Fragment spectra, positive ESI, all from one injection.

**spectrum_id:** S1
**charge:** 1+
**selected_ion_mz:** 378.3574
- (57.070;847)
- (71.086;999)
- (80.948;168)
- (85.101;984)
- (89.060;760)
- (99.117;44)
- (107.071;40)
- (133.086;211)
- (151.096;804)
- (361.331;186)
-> Tentatively 2-[2-(2-pentadecoxyethoxy)ethoxy]ethanol, CCCCCCCCCCCCCCCOCCOCCOCCO or a related isomer (C21H44O4, [M+NH4]+). Likely class: Organooxygen compounds. Eluted at 318 s.
Ranked candidates for C21H44O4 [M+NH4]+: 2-[2-(2-pentadecoxyethoxy)ethoxy]ethanol, CCCCCCCCCCCCCCCOCCOCCOCCO (0.29); other (0.71)
Annotated peaks: 57.070 C4H9+; 71.086 C5H11+; 85.101 C6H13+; 99.117 C7H15+; 151.096 C6H15O4+; 361.331 C21H45O4+ (loss of NH3)

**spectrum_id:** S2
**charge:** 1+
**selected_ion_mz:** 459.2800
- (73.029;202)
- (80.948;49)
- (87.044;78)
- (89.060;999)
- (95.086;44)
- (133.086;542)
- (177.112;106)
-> [M+H]+ of C20H42O11; best candidate, uncertain: decaethylene glycol, OCCOCCOCCOCCOCCOCCOCCOCCOCCOCCO. Likely class: Organooxygen compounds. Eluted at 320 s.
Ranked candidates for C20H42O11 [M+H]+: decaethylene glycol, OCCOCCOCCOCCOCCOCCOCCOCCOCCOCCO (0.66); other (0.34)
Annotated peaks: 73.029 C3H5O2+; 87.044 C4H7O2+; 89.060 C4H9O2+; 95.086 C7H11+; 133.086 C6H13O3+; 177.112 C8H17O4+

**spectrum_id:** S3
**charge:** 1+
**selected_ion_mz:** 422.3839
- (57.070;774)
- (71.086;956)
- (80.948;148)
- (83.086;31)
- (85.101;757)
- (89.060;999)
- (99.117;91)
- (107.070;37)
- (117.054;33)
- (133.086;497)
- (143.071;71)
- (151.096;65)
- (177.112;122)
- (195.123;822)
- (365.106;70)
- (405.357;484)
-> Likely 2-[2-[2-(2-pentadecoxyethoxy)ethoxy]ethoxy]ethanol, CCCCCCCCCCCCCCCOCCOCCOCCOCCO or a close isomer (C23H48O5, [M+NH4]+). Likely class: Organooxygen compounds. Eluted at 318 s.
Ranked candidates for C23H48O5 [M+NH4]+: 2-[2-[2-(2-pentadecoxyethoxy)ethoxy]ethoxy]ethanol, CCCCCCCCCCCCCCCOCCOCCOCCOCCO (0.70); other (0.30)
Annotated peaks: 57.070 C4H9+; 71.086 C5H11+; 85.101 C6H13+; 99.117 C7H15+; 143.071 C7H11O3+; 151.096 C6H15O4+; 195.123 C8H19O5+; 405.357 C23H49O5+ (loss of NH3)

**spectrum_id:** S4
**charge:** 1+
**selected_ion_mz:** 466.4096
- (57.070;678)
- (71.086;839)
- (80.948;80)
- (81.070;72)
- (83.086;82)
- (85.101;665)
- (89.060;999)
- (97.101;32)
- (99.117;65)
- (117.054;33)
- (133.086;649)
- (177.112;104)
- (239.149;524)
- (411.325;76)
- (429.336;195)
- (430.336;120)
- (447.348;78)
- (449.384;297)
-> Tentatively CCCCCCCCCCCCCCCOCCOCCOCCOCCOCCO or a related isomer (C25H52O6, [M+NH4]+). Likely class: Organooxygen compounds. Eluted at 316 s.
Ranked candidates for C25H52O6 [M+NH4]+: CCCCCCCCCCCCCCCOCCOCCOCCOCCOCCO (0.53); other (0.47)
Annotated peaks: 57.070 C4H9+; 71.086 C5H11+; 81.070 C6H9+; 83.086 C6H11+; 85.101 C6H13+; 99.117 C7H15+; 239.149 C10H23O6+; 449.384 C25H53O6+ (loss of NH3)

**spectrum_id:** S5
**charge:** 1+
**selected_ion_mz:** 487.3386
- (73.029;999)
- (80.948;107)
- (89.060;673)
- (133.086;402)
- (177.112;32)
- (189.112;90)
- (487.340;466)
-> Tentative composition C30H47O5+. This scan alone may not settle the call. Eluted at 317 s.
Annotated peaks: 73.029 C3H5O2+; 189.112 C9H17O4+; 487.340 C30H47O5+ precursor

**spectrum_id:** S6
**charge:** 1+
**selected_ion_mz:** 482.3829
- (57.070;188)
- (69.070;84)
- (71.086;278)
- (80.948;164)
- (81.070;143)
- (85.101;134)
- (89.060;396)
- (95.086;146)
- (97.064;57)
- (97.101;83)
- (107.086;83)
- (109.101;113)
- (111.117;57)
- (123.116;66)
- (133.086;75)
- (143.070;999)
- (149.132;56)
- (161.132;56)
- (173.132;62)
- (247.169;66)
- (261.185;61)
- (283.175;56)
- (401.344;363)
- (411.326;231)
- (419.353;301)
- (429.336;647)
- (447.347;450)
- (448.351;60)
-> Tentative composition C28H52NO5+. Eluted at 317 s.
Annotated peaks: 57.070 C4H9+; 69.070 C5H9+; 71.086 C5H11+; 81.070 C6H9+; 85.101 C6H13+; 95.086 C7H11+; 97.064 C6H9O+; 97.101 C7H13+; 107.086 C8H11+; 109.101 C8H13+; 111.117 C8H15+; 123.116 C9H15+; 143.070 C7H11O3+; 149.132 C11H17+; 161.132 C12H17+; 173.132 C13H17+; 247.169 C16H23O2+; 261.185 C17H25O2+; 411.326 C28H43O2+ (loss of H9NO3); 419.353 C27H47O3+ (loss of CH5NO2); 429.336 C28H45O3+ (loss of 2 H2O + NH3); 447.347 C28H47O4+ (loss of H2O + NH3)

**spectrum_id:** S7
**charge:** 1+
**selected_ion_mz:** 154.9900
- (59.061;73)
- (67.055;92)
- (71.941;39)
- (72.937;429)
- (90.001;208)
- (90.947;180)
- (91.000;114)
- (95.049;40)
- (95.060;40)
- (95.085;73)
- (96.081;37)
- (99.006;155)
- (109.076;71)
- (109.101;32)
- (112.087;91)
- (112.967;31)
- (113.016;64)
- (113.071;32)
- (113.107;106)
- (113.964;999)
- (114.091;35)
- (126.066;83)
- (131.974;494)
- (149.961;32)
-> Likely iron adduct ion: FeC4H7N2O+. Eluted at 317 s.

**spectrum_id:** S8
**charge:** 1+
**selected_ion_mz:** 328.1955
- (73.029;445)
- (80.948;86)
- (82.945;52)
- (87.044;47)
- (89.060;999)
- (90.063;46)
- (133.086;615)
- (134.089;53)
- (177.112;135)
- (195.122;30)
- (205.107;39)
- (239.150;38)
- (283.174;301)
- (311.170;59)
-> [M+NH4]+ of C13H26O8, probably O=COCCOCCOCCOCCOCCOCCO. Likely class: Carboxylic acids and derivatives. Eluted at 319 s.
Ranked candidates for C13H26O8 [M+NH4]+: O=COCCOCCOCCOCCOCCOCCO (0.75); other (0.25)
Annotated peaks: 73.029 C3H5O2+; 87.044 C4H7O2+; 89.060 C4H9O2+ from *CCOCCO; 133.086 C6H13O3+ from *CCOCCOCCO; 177.112 C8H17O4+ from *CCOCCOCCOCCO; 283.174 C12H27O7+ (loss of CH3NO); 311.170 C13H27O8+ (loss of NH3)

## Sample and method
Source given for the study: environmental samples
Acquired on: Q Exactive
Study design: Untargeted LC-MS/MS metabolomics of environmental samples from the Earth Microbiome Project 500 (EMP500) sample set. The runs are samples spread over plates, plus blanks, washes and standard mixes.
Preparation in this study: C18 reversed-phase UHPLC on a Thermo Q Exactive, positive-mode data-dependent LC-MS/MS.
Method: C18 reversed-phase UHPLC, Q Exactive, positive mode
Data set: EMP 500 Metabolomics
